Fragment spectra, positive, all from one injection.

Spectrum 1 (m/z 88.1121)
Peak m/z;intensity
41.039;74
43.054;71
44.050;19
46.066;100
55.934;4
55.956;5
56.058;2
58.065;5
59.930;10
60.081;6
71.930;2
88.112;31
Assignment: Likely formula C5H13N ([M+H]+, ion C5H14N+). Class: Organonitrogen compounds.
Peak assignments: 41.039 C3H5+ (loss of C2H9N); 43.054 C3H7+ (loss of C2H7N); 44.050 C2H6N+ (loss of C3H8); 46.066 C2H8N+ (loss of C3H6); 58.065 C3H8N+ (loss of C2H6); 60.081 C3H10N+ (loss of C2H4); 88.112 precursor
Structure candidates for C5H13N [M+H]+, most likely first: N-ethylpropan-1-amine, CCCNCC (16%); N,N-dimethylpropan-1-amine, CCCN(C)C (8%); N-ethylpropan-2-amine, CCNC(C)C (4%); methanidyl-methyl-propan-2-ylazanium, [CH2-][NH+](C)C(C)C (3%); something else (69%)

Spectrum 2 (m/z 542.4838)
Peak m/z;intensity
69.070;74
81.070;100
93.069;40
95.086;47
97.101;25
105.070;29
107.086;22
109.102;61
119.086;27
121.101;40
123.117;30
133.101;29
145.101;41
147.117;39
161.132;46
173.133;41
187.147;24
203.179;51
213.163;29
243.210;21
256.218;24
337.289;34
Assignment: Small ions: 161.132 C12H17+, 147.117 C11H15+, 145.101 C11H13+, 133.101 C10H13+, 123.117 C9H15+, 121.101 C9H13+, 119.086 C9H11+, 107.086 C8H11+, 105.070 C8H9+, 97.101 C7H13+, 81.070 C6H9+, 69.070 C5H9+.

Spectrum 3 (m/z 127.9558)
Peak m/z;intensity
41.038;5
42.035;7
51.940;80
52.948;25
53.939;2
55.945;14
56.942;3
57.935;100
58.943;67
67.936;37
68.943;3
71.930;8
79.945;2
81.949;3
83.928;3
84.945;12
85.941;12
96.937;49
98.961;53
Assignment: Likely inorganic or metal-containing ion.

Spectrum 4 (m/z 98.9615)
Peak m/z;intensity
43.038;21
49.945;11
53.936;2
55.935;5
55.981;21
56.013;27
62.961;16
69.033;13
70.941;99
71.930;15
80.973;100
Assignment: Likely inorganic or metal-containing ion. A better scan would help confirm this.

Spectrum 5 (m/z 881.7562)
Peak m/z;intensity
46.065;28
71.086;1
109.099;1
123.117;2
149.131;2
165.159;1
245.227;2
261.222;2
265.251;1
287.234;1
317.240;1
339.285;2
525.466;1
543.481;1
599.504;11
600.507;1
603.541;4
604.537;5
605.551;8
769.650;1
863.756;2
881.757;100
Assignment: Small ions: 123.117 C9H15+, 46.065 C2H8N+.

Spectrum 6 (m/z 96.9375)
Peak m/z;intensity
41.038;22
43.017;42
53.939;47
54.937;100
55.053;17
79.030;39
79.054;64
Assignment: Likely inorganic or metal-containing ion. A better scan would help confirm this.

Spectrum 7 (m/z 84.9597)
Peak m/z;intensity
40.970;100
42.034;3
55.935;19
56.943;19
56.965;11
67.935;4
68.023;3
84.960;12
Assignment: Likely inorganic or metal-containing ion.

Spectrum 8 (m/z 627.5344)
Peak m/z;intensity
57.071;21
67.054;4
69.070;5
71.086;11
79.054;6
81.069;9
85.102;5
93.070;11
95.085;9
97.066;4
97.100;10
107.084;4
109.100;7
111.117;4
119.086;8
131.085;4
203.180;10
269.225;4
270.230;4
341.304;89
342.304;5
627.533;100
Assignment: Best ion formula, uncertain: C41H71O4+.
Peak assignments: 57.071 C4H9+; 67.054 C5H7+; 69.070 C5H9+; 71.086 C5H11+; 79.054 C6H7+; 81.069 C6H9+; 93.070 C7H9+; 95.085 C7H11+; 97.066 C6H9O+; 97.100 C7H13+; 109.100 C8H13+; 111.117 C8H15+; 119.086 C9H11+; 131.085 C10H11+; 203.180 C15H23+; 341.304 C21H41O3+; 627.533 precursor

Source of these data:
Sample origin: Homo sapiens
MS platform: 6545 Q-TOF LC/MS
Dose: 05 uL injection
Data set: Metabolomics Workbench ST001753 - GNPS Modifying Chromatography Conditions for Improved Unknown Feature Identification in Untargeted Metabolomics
